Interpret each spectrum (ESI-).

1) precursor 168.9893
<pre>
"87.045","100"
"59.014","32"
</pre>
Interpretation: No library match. No confident formula. Eluted at 682 s. Collision energy 25.

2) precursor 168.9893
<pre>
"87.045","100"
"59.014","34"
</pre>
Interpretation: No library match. No confident formula. Eluted at 683 s. Collision energy 25.

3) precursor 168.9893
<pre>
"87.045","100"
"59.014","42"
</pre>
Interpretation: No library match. No confident formula. Eluted at 684 s. Collision energy 25.

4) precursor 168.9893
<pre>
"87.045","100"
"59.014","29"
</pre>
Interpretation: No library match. No confident formula. Eluted at 686 s. Collision energy 25.

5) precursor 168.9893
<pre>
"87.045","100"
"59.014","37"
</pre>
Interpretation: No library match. No confident formula. Eluted at 684 s. Collision energy 25.

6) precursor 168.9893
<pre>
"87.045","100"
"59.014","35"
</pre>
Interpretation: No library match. No confident formula. Eluted at 685 s. Collision energy 25.

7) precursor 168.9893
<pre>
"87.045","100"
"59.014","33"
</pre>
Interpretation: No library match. No confident formula. Eluted at 683 s. Collision energy 25.

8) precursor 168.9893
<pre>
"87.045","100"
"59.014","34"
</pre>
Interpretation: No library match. No confident formula. Eluted at 685 s. Collision energy 25.

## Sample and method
Acquired on: Thermo Scientific Orbitrap Fusion
Sample metadata: run type: blank
Data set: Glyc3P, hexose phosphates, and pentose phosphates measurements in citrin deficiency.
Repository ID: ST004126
